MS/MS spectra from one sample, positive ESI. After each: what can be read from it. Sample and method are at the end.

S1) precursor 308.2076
116.0821 [12.1] [C4H10N3O+ (C11H16N2O lost)]
151.0867 [3.3]
193.1335 [100.0] [C11H17N2O+ (C4H9N3O lost)]
207.1605 [3.0]
235.1550 [20.0] [C12H19N4O+ (C3H7NO lost)]
252.1814 [16.5] [C12H22N5O+ (C3H4O lost)]
308.2080 [77.2] [C15H26N5O2+ (precursor)]
Result: Likely formula C15H25N5O2 ([M+H]+, ion C15H26N5O2+). tR 3.2 min.

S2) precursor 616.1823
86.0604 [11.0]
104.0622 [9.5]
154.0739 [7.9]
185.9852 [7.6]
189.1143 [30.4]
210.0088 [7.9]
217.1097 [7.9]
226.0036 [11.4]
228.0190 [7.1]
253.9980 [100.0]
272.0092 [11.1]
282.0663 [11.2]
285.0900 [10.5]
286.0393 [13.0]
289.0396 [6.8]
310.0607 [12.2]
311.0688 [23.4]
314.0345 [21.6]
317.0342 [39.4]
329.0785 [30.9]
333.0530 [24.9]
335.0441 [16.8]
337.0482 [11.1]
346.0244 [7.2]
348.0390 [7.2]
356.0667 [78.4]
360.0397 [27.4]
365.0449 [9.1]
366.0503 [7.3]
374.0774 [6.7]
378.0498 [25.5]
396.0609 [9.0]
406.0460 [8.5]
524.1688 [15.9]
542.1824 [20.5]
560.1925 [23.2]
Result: Losses from the precursor: C2H2O3 to 542.1824. By mass alone: 86.0604 C4H8NO+. tR 3.3 min.

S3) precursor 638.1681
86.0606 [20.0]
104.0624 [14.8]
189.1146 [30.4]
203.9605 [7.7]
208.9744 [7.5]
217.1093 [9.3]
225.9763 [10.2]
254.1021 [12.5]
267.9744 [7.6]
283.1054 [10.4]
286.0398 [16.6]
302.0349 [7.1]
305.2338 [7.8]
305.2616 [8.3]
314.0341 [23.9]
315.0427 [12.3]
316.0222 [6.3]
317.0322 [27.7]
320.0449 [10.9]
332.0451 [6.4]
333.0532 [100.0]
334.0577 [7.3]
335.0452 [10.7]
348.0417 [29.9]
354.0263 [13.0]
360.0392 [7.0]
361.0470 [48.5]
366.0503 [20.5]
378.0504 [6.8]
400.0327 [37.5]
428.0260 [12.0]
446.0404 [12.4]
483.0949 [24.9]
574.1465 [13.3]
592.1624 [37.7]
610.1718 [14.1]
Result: Losses from the precursor: CO to 610.1718, CH2O2 to 592.1624. By mass alone: 86.0606 C4H8NO+. Candidate ion formulas, none certain: C23H32N3O18+ (100% of fragment height). tR 3.3 min.

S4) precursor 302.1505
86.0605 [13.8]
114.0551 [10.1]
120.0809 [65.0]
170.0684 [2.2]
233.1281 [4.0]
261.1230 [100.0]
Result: Candidate ion formulas, none certain: C16H20N3O3+ (100% of fragment height). Top candidate: [M+H]+ of C16H19N3O3. Under C16H20N3O3+: peaks explained: 261.1230 C14H17N2O3+, 120.0809 C8H10N+, 114.0551 C5H8NO2+, 86.0605 C4H8NO+. tR 3.3 min.

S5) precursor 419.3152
85.1017 [33.1] [C6H13+]
86.0604 [6.3]
90.9771 [5.7]
104.0623 [5.3]
127.1481 [2.4]
149.0232 [100.0] [C8H5O3+]
167.0335 [3.5]
188.1070 [2.4]
189.1148 [10.1]
209.1282 [2.4]
211.1438 [5.4]
217.1100 [3.7]
235.0858 [3.6]
239.9946 [2.5]
243.1490 [3.1]
271.0284 [2.0]
283.1057 [4.6]
286.0393 [2.1]
314.0342 [6.0]
317.0341 [12.9]
335.0450 [6.9]
Result: Likely formula C26H42O4 ([M+H]+, ion C26H43O4+). A better scan would help confirm this. tR 3.3 min.

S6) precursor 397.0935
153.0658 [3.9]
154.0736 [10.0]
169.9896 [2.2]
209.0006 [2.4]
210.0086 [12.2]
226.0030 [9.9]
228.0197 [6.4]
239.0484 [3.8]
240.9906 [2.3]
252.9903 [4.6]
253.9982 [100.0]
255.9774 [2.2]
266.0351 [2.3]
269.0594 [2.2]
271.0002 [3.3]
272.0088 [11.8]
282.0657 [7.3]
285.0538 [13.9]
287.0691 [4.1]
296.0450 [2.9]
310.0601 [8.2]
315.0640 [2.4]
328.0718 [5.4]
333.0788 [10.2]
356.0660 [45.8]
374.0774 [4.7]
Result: Reads as iron adduct ion (FeC17H25O7+). tR 3.4 min.

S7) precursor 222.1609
84.0813 [4.8] [C5H10N+ (C7H10N2O lost)]
111.9687 [2.5]
121.0649 [22.1] [C8H9O+ (C4H11N3 lost)]
122.0682 [21.7]
138.0912 [11.7] [C8H12NO+ (C4H8N2 lost)]
139.0949 [18.8]
139.9630 [2.3]
152.0704 [3.3]
163.1228 [100.0] [C10H15N2+ (C2H5NO lost)]
180.1016 [4.4]
180.1492 [3.3]
181.1053 [16.8]
222.1602 [74.1] [C12H20N3O+ (precursor)]
Result: Likely formula C12H19N3O ([M+H]+, ion C12H20N3O+). tR 3.2 min.

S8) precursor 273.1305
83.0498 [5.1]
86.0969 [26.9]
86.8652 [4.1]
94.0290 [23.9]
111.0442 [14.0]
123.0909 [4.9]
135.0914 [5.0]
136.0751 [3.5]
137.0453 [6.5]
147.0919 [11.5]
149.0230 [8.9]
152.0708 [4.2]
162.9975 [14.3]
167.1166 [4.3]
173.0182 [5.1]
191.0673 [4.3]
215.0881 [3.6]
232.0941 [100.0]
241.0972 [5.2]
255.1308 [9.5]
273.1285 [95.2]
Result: By mass alone: 147.0919 C9H11N2+, 135.0914 C8H11N2+, 94.0290 C5H4NO+, 83.0498 C5H7O+. tR 3.2 min.

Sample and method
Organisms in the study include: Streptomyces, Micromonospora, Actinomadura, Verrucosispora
Acquired on: Q Exactive
Preparation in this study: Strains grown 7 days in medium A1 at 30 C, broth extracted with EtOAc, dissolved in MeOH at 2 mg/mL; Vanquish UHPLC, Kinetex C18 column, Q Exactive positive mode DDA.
Medium: medium A1
Extract: ethyl acetate
Time: 7 days
Material: bacterial culture crude extract
Method: Q Exactive, C18, positive mode
Strain: PTE-020
Data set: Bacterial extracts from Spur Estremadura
